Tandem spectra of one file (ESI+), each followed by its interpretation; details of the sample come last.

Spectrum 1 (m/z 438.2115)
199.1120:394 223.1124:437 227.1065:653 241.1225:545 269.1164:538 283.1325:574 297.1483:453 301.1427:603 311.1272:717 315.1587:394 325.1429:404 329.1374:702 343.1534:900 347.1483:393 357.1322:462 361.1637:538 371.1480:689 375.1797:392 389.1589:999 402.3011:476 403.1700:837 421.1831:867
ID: Best ion formula, uncertain: C22H32NO8+. Another ion of the same compound would help confirm this. Eluted at 8.2 min.

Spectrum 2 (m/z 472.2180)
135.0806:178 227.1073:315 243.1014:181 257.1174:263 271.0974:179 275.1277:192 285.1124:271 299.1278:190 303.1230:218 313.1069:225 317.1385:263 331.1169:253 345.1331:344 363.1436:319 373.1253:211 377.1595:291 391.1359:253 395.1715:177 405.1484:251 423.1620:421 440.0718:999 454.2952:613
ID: Likely formula C22H30O10 ([M+NH4]+, ion C22H34NO10+). Eluted at 8.2 min.

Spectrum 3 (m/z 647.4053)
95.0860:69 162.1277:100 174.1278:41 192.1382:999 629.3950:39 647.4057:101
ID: Candidate ion formulas, none certain: C39H55N2O6+ (score 0.70, explains 100%). If right, neutral C39H54N2O6, [M+H]+. If C39H55N2O6+: fragments: 192.1382 C12H18NO+, 174.1278 C12H16N+, 162.1277 C11H16N+, 95.0860 C7H11+. Eluted at 8.2 min.

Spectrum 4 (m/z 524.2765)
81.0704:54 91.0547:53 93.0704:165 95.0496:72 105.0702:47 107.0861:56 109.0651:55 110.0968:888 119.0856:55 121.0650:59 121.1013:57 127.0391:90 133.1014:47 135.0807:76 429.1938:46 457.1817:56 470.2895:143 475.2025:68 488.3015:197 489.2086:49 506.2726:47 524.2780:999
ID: Mass differences fit HCl to 488.3015. Small ions: 135.0807 C9H11O+, 133.1014 C10H13+, 127.0391 C6H7O3+, 121.1013 C9H13+, 121.0650 C8H9O+, 119.0856 C9H11+, 110.0968 C7H12N+, 109.0651 C7H9O+, 107.0861 C8H11+, 105.0702 C8H9+, 95.0496 C6H7O+, 93.0704 C7H9+, 91.0547 C7H7+, 81.0704 C6H9+. Eluted at 8.2 min.

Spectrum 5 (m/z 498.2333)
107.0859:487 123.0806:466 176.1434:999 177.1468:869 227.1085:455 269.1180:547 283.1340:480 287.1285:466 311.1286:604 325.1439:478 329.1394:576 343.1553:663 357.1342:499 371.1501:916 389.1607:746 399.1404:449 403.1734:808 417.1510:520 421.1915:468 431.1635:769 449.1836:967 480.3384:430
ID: Ion formula C24H36NO10+; adduct and structure open. A better scan would help confirm this. Eluted at 8.2 min.

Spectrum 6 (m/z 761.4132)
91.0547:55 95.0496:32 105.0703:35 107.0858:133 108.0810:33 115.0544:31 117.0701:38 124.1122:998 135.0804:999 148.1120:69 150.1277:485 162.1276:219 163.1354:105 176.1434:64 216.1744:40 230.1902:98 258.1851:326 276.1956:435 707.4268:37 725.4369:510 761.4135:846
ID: Small ions: 150.1277 C10H16N+, 135.0804 C9H11O+, 124.1122 C8H14N+, 107.0858 C8H11+, 91.0547 C7H7+. Eluted at 8.3 min.

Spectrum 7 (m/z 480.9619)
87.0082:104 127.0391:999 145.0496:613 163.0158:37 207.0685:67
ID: Small ions: 127.0391 C6H7O3+, 87.0082 C3H3O3+. Eluted at 8.3 min.

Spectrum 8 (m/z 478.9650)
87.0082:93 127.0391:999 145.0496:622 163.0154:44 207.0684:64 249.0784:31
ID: Small ions: 127.0391 C6H7O3+, 87.0082 C3H3O3+. Eluted at 8.3 min.

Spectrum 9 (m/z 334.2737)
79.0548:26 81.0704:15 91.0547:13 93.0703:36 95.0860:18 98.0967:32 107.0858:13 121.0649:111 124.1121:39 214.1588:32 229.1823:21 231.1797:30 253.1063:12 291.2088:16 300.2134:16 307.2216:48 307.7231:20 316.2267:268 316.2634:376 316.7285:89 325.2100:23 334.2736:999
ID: Likely formula C21H35NO2 ([M+H]+, ion C21H36NO2+). (p = 0.79). Eluted at 8.3 min.
Annotated peaks: 79.0548: C6H7+; 81.0704: C6H9+; 93.0703: C7H9+; 95.0860: C7H11+; 98.0967: C6H12N+; 121.0649: C8H9O+; 124.1121: C8H14N+; 316.2634: C21H34NO+ (loss of H2O); 334.2736: C21H36NO2+ (precursor)

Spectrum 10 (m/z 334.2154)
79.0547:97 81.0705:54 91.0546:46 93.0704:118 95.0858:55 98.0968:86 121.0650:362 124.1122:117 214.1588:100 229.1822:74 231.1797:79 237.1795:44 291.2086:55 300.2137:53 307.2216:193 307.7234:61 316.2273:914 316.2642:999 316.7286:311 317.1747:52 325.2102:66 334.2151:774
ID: Small ions: 124.1122 C8H14N+, 121.0650 C8H9O+, 98.0968 C6H12N+, 95.0858 C7H11+, 93.0704 C7H9+, 81.0705 C6H9+, 79.0547 C6H7+. Eluted at 8.3 min.

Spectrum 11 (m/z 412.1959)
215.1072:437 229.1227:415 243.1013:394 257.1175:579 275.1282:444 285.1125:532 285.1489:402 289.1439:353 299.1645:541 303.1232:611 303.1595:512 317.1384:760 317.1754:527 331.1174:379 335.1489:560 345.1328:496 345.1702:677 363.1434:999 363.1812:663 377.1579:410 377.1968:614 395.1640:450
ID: Likely formula C20H26O8 ([M+NH4]+, ion C20H30NO8+). (p = 0.96). Eluted at 8.3 min.
Annotated peaks: 215.1072: C14H15O2+; 229.1227: C15H17O2+; 275.1282: C16H19O4+; 285.1125: C17H17O4+; 285.1489: C18H21O3+; 289.1439: C17H21O4+; 299.1645: C19H23O3+; 303.1232: C17H19O5+; 303.1595: C18H23O4+; 317.1384: C18H21O5+ (loss of C2H9NO3); 317.1754: C19H25O4+ (loss of CH5NO4); 335.1489: C18H23O6+ (loss of C2H7NO2)

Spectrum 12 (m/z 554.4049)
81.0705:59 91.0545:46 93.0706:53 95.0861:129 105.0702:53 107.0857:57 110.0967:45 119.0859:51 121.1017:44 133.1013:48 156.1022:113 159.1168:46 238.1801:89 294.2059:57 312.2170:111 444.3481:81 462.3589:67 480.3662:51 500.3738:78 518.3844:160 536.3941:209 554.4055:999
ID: Ion formula C31H56NO7+; adduct and structure open. (p = 0.91). Eluted at 8.4 min.
Annotated peaks: 81.0705: C6H9+; 91.0545: C7H7+; 93.0706: C7H9+; 95.0861: C7H11+; 105.0702: C8H9+; 107.0857: C8H11+; 110.0967: C7H12N+; 119.0859: C9H11+; 121.1017: C9H13+; 133.1013: C10H13+; 156.1022: C8H14NO2+; 159.1168: C12H15+; 238.1801: C14H24NO2+; 312.2170: C17H30NO4+; 444.3481: C28H46NO3+; 462.3589: C28H48NO4+ (loss of C3H8O3); 500.3738: C31H50NO4+ (loss of 3 H2O); 518.3844: C31H52NO5+ (loss of 2 H2O); 554.4055: C31H56NO7+ (precursor)

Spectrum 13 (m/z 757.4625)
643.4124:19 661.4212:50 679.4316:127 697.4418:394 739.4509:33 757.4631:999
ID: Likely formula C42H64N2O10 ([M+H]+, ion C42H65N2O10+). Eluted at 8.4 min.

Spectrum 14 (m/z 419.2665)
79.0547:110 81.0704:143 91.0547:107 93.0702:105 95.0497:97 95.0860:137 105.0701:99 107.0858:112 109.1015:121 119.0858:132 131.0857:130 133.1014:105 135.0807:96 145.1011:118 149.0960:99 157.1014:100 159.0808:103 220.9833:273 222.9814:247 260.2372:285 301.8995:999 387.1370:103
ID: Likely formula C20H39N2O5P ([M+H]+, ion C20H40N2O5P+). A better scan would help confirm this. (p = 0.85). Eluted at 8.4 min.
Annotated peaks: 79.0547: C6H7+; 81.0704: C6H9+; 91.0547: C7H7+; 93.0702: C7H9+; 95.0497: C6H7O+; 95.0860: C7H11+; 105.0701: C8H9+; 107.0858: C8H11+; 109.1015: C8H13+; 119.0858: C9H11+; 131.0857: C10H11+; 133.1014: C10H13+; 135.0807: C9H11O+; 145.1011: C11H13+; 149.0960: C10H13O+; 157.1014: C12H13+; 159.0808: C11H11O+; 260.2372: C18H30N+
Possible structures for C20H39N2O5P [M+H]+ (probability): CCCCCCCC=CC=CCCC=CC(O)C(N)COP(=O)(O)OCCN (in silico) 0.14; not listed 0.86

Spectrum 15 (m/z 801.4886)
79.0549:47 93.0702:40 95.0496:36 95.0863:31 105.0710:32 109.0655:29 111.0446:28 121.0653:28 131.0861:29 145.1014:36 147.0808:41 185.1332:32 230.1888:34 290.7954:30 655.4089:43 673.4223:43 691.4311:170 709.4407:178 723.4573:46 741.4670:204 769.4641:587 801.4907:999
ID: Mass differences fit CH4O to 769.4641. Small ions: 145.1014 C11H13+, 131.0861 C10H11+, 109.0655 C7H9O+, 95.0496 C6H7O+, 93.0702 C7H9+, 79.0549 C6H7+. Eluted at 8.4 min.

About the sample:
Source given for the study: environmental samples
MS platform: Q Exactive
Setting: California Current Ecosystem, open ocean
Material: seawater dissolved organic matter
Extract: solid-phase extraction, PPL cartridge
Study: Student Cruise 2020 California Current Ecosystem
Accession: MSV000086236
